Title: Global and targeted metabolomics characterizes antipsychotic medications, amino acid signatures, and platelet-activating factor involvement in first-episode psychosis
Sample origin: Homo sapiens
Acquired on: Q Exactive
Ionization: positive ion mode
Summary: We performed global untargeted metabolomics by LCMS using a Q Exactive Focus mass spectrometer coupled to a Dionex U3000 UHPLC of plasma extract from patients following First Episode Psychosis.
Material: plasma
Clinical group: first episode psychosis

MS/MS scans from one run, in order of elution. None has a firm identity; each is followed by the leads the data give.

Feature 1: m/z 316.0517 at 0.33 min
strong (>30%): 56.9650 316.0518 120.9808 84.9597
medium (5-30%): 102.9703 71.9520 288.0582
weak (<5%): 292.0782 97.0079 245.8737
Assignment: Reads as inorganic or metal-containing ion.

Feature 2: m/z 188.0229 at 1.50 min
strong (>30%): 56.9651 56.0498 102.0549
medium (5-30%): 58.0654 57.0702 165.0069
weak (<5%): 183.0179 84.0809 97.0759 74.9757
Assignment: Low-mass fragments fit 56.0498 C3H6N+.

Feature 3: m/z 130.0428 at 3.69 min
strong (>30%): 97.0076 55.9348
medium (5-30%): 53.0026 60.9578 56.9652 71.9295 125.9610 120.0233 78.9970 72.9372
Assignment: Unassigned.

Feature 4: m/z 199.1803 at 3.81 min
strong (>30%): 55.0546 [C4H7+] 69.0698 [C5H9+] 57.0703 [C4H9+]
medium (5-30%): 97.0075 83.0855 [C6H11+] 53.0025 [C3HO+] 55.9347 56.9651 174.9848 74.0965 [C4H12N+]
Assignment: Ion C11H23N2O+, likely [M+H]+ of C11H22N2O; structure open.

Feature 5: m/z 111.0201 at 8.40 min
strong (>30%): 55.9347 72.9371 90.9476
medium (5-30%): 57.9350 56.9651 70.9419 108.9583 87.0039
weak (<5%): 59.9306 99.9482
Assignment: Reads as inorganic or metal-containing ion.

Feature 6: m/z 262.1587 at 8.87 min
strong (>30%): 262.1591 [precursor] 215.0853 216.0932 [C17H12+•] 70.0651 [C4H8N+] 231.1163 [C18H15+]
medium (5-30%): 191.0857 [C15H11+] 115.0543 [C9H7+] 51.0233 [C4H3+] 213.0695 56.9651
Assignment: The ion is C19H20N+. Likely class: Dibenzocycloheptenes.

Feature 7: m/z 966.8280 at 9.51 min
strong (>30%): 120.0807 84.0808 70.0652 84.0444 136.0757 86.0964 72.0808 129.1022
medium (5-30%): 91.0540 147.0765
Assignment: Low-mass fragments fit 147.0765 C5H11N2O3+, 136.0757 C8H10NO+, 129.1022 C6H13N2O+, 120.0807 C8H10N+, 91.0540 C7H7+, 86.0964 C5H12N+, 84.0808 C5H10N+, 84.0444 C4H6NO+, 72.0808 C4H10N+, 70.0652 C4H8N+. Commonly read as 136.0757 (tyrosine immonium), 120.0807 (phenylalanine immonium), 91.0540 (benzyl or tropylium), though other structures fit.

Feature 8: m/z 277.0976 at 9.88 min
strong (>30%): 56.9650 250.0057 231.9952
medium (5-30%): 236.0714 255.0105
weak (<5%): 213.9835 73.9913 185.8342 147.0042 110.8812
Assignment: Probably not a sample metabolite as such: calcium adduct ion, CaC14H18N2Na+.

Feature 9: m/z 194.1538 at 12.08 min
strong (>30%): 194.1540 [precursor]
medium (5-30%): 67.0543 [C5H7+] 51.0234 [C4H3+] 79.0542 [C6H7+] 91.9215 98.0598 [C5H8NO+] 70.0653 [C4H8N+]
weak (<5%): 55.0546 [C4H7+] 95.0491 [C6H7O+] 57.0702 [C4H9+]
Assignment: Best ion formula, uncertain: C12H20NO+.

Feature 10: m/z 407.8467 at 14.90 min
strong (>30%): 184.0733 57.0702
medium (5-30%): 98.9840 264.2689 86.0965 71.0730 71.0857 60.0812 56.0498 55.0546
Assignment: Low-mass fragments fit 86.0965 C5H12N+, 71.0857 C5H11+, 60.0812 C3H10N+, 57.0702 C4H9+, 56.0498 C3H6N+, 55.0546 C4H7+.

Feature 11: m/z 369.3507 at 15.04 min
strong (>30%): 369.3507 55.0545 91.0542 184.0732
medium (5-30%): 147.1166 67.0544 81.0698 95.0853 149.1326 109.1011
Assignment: Low-mass fragments fit 149.1326 C11H17+, 147.1166 C11H15+, 109.1011 C8H13+, 95.0853 C7H11+, 91.0542 C7H7+, 81.0698 C6H9+, 67.0544 C5H7+, 55.0545 C4H7+. Commonly read as 91.0542 (benzyl or tropylium), though other structures fit.

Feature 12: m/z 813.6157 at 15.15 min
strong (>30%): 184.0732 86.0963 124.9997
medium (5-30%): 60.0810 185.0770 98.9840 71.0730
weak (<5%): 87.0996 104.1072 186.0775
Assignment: Low-mass fragments fit 86.0963 C5H12N+, 60.0810 C3H10N+.

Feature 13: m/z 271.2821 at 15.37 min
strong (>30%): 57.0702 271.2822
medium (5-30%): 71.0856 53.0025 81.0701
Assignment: The ion is C17H36NO+. The selected precursor is its M+1 isotope peak.

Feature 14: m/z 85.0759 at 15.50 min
strong (>30%): 56.0498 [C3H6N+] 85.0762 [precursor]
medium (5-30%): 57.0531 58.0653 [C3H8N+] 68.0497 [C4H6N+] 66.9063 69.8886
Assignment: The ion is C4H9N2+. A better scan would help confirm this.
